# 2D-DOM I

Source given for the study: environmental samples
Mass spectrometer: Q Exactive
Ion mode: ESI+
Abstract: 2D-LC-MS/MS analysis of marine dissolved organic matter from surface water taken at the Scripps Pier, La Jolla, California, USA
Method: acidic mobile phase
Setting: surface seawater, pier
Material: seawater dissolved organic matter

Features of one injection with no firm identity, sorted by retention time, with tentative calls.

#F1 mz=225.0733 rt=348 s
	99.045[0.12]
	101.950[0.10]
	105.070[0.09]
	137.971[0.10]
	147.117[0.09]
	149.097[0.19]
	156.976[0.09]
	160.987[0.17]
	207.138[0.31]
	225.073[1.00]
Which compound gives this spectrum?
By mass alone: 99.045 C5H7O2+. No formula scored well. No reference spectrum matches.

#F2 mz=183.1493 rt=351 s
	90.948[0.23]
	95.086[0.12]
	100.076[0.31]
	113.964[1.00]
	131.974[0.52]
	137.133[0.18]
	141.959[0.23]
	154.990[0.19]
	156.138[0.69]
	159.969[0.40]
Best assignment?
Precursor loses HCN to 156.138. Ion formula probably C10H19N2O+. This scan alone may not settle the call. Some main peaks are unassigned, so the spectrum may be mixed.

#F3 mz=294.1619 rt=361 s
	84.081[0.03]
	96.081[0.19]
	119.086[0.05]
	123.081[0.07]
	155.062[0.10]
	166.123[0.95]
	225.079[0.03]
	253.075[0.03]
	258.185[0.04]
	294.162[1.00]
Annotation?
Tentative formulas, best first: C17H25ClNO+ 0.51; C16H25NO2P+ 0.12. Top candidate: [M+H]+ of C17H24ClNO. Under C17H25ClNO+: fragment formulas: 166.123 C10H16NO+, 155.062 C9H12Cl+, 96.081 C6H10N+. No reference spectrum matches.

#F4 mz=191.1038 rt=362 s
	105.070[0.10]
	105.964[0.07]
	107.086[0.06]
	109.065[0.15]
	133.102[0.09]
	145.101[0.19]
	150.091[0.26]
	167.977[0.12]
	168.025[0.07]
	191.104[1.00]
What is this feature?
Ion formula probably C10H16NaO2+. This scan alone may not settle the call.

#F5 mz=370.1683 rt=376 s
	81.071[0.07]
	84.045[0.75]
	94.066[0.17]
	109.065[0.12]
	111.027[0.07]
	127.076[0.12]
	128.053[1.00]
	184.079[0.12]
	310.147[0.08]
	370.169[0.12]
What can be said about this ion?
Likely formula C18H27NO5S ([M+H]+, ion C18H28NO5S+). Confidence 0.84.

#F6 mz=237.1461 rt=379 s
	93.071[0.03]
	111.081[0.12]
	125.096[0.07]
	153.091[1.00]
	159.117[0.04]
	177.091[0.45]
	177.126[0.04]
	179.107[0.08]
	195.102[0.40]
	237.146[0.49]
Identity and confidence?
Ion formula probably C12H22NaO3+. Another ion of the same compound would help confirm this. Confidence 0.72.

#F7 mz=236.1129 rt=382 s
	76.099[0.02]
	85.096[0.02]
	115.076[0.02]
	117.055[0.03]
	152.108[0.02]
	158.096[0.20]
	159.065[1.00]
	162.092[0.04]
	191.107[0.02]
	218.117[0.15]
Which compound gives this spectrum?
[M+NH4]+ of C9H14O6, probably triacetin, CC(=O)OCC(COC(C)=O)OC(C)=O. Confidence 0.79.
Candidates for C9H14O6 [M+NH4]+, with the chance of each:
triacetin, CC(=O)OCC(COC(C)=O)OC(C)=O 0.79
1,1-diacetyloxypropan-2-yl acetate, CC(=O)OC(C)C(OC(C)=O)OC(C)=O 0.04
not listed 0.17

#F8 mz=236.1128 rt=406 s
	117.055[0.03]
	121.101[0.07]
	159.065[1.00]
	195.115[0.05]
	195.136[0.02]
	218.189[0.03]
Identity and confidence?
[M+NH4]+ of C9H14O6; probably triacetin, CC(=O)OCC(COC(C)=O)OC(C)=O or a near isomer. Confidence 0.85.
Candidates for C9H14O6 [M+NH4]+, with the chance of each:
triacetin, CC(=O)OCC(COC(C)=O)OC(C)=O 0.44
not listed 0.56
